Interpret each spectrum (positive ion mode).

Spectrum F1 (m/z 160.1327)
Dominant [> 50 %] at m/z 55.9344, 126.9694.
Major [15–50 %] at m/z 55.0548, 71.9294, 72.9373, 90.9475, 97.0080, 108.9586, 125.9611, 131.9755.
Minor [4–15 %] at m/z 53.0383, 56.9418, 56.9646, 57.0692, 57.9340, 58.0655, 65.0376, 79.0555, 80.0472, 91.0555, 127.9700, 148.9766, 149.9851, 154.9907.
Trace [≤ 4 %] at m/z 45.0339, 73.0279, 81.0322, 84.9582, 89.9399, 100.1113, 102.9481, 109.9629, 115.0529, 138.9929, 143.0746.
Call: By mass alone: 58.0655 C3H8N+, 55.0548 C4H7+. Formula: undetermined. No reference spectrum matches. Retention 309 s.

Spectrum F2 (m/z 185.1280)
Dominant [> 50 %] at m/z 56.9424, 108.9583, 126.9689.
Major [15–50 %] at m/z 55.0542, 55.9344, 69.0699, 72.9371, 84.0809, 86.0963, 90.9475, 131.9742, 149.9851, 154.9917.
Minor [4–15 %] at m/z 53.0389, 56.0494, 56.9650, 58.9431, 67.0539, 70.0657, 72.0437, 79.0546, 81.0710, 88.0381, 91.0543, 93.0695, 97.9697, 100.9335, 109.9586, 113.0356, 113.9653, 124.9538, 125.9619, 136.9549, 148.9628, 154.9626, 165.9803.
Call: By mass alone: 93.0695 C7H9+, 86.0963 C5H12N+, 84.0809 C5H10N+, 79.0546 C6H7+, 72.0437 C3H6NO+, 70.0657 C4H8N+, 69.0699 C5H9+, 67.0539 C5H7+, 56.0494 C3H6N+, 55.0542 C4H7+, 53.0389 C4H5+. Formula: undetermined. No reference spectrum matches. Retention 313 s.

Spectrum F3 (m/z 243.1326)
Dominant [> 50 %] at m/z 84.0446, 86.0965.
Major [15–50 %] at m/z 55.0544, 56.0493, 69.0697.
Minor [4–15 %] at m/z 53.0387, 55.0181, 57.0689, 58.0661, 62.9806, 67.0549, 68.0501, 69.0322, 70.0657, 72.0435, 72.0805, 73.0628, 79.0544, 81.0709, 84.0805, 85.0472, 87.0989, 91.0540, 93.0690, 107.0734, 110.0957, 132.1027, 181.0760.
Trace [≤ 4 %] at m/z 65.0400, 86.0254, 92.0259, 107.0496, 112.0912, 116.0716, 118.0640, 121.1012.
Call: Likely formula C11H18N2O4 ([M+H]+, ion C11H19N2O4+). Likely class: Carboxylic acids and derivatives. Retention 321 s.
Peaks: 53.0387 C4H5+; 55.0181 C3H3O+; 55.0544 C4H7+; 56.0493 C3H6N+; 58.0661 C3H8N+; 67.0549 C5H7+; 68.0501 C4H6N+; 69.0697 C5H9+; 70.0657 C4H8N+; 72.0435 C3H6NO+; 72.0805 C4H10N+; 79.0544 C6H7+; 81.0709 C6H9+; 84.0446 C4H6NO+; 84.0805 C5H10N+; 86.0965 C5H12N+; 91.0540 C7H7+; 93.0690 C7H9+; 110.0957 C7H12N+; 132.1027 C6H14NO2+
Ranked candidates: Pyroglutamylleucine, CC(C)CC(NC(=O)C1CCC(=O)N1)C(=O)O as [M+H]+, p=7%; gamma-Glu-Ile, CCC(C)C(NC(=O)CCC(N)C(=O)O)C(=O)O as [M+H-H2O]+, p=3%; PyroglutamylIsoleucine, CCC(C)C(NC(=O)C1CCC(=O)N1)C(=O)O as [M+H]+, p=3%; something else, p=87%

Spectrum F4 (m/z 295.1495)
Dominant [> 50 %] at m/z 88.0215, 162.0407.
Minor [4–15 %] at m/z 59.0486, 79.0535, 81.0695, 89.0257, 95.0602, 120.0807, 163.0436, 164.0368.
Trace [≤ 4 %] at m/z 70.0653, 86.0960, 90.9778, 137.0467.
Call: By mass alone: 95.0602 C5H7N2+, 81.0695 C6H9+, 59.0486 C3H7O+. Formula: undetermined. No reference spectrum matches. Retention 329 s.

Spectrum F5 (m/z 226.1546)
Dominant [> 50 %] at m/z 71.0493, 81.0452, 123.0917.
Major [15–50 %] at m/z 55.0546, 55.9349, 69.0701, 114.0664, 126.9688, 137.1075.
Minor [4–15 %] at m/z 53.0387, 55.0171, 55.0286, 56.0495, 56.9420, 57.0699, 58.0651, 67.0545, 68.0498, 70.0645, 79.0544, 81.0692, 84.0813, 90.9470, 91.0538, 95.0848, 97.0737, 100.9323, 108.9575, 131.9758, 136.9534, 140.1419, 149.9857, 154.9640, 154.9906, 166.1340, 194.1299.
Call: Losses from the precursor: C2H4O2 to 166.1340. By mass alone: 166.1340 C9H16N3+, 137.1075 C8H13N2+, 123.0917 C7H11N2+, 114.0664 C4H8N3O+, 91.0538 C7H7+, 84.0813 C5H10N+, 81.0452 C4H5N2+, 79.0544 C6H7+, 71.0493 C4H7O+, 70.0645 C4H8N+, 69.0701 C5H9+, 68.0498 C4H6N+, 67.0545 C5H7+, 58.0651 C3H8N+, 57.0699 C4H9+, 56.0495 C3H6N+, 55.0546 C4H7+, 55.0286 C2H3N2+, 53.0387 C4H5+. Formula: undetermined. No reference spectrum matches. Retention 330 s.

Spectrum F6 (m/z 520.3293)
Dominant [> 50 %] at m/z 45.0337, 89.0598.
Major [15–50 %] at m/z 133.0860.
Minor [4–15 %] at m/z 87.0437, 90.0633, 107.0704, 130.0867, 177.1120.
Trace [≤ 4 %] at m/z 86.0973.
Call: [M+NH4]+ of C22H46O12, probably undecaethylene glycol, OCCOCCOCCOCCOCCOCCOCCOCCOCCOCCOCCO. Likely class: Organooxygen compounds. Retention 340 s.
Peaks: 45.0337 C2H5O+; 87.0437 C4H7O2+; 89.0598 C4H9O2+ (piece *CCOCCO); 107.0704 C4H11O3+ (piece *OCCOCCO); 133.0860 C6H13O3+ (piece *CCOCCOCCO); 177.1120 C8H17O4+ (piece *CCOCCOCCOCCO)
Ranked candidates for C22H46O12 [M+NH4]+: undecaethylene glycol, OCCOCCOCCOCCOCCOCCOCCOCCOCCOCCOCCO, p=90%; something else, p=10%

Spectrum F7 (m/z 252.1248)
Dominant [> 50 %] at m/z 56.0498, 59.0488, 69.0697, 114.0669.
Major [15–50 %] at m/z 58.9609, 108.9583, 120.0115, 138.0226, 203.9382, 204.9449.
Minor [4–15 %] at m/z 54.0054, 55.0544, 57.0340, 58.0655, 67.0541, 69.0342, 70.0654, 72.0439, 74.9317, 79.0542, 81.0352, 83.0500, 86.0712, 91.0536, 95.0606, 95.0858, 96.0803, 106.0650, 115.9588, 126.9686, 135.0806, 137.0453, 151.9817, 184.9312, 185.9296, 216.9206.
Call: By mass alone: 135.0806 C9H11O+, 106.0650 C7H8N+, 96.0803 C6H10N+, 95.0858 C7H11+, 95.0606 C5H7N2+, 91.0536 C7H7+, 86.0712 C3H8N3+, 83.0500 C5H7O+, 79.0542 C6H7+, 72.0439 C3H6NO+, 70.0654 C4H8N+, 69.0697 C5H9+, 69.0342 C4H5O+, 67.0541 C5H7+, 59.0488 C3H7O+, 58.0655 C3H8N+, 57.0340 C3H5O+, 56.0498 C3H6N+, 55.0544 C4H7+. Formula candidates: C10H22NO4S+ (60% of fragment height). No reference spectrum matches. Retention 341 s.

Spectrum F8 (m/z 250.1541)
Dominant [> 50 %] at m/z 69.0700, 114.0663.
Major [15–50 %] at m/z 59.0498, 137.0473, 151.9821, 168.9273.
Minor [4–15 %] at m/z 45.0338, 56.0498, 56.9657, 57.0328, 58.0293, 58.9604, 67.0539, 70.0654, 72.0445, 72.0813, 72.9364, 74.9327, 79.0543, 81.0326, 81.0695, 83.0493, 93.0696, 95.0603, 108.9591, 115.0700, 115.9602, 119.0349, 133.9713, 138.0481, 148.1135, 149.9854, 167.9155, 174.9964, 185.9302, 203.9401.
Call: By mass alone: 114.0663 C4H8N3O+, 95.0603 C5H7N2+, 93.0696 C7H9+, 83.0493 C5H7O+, 81.0695 C6H9+, 79.0543 C6H7+, 72.0813 C4H10N+, 72.0445 C3H6NO+, 70.0654 C4H8N+, 69.0700 C5H9+, 67.0539 C5H7+, 59.0498 C3H7O+, 58.0293 C2H4NO+, 57.0328 C3H5O+, 56.0498 C3H6N+, 45.0338 C2H5O+. Formula: undetermined. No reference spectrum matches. Retention 342 s.

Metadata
Species: Scopalina hapalia
Preparation in this study: Lyophilized sponge extracted with CH2Cl2/CH3OH (1:1), nonpolar lipids removed, fractionated by MPLC; UHPLC-HRMS/MS in positive mode on a Bruker instrument.
Sample: method: UHPLC-HRMS/MS positive mode; material: marine sponge; extract: dichloromethane-methanol (1:1) crude extract
Dataset: Scopalina crude extracts
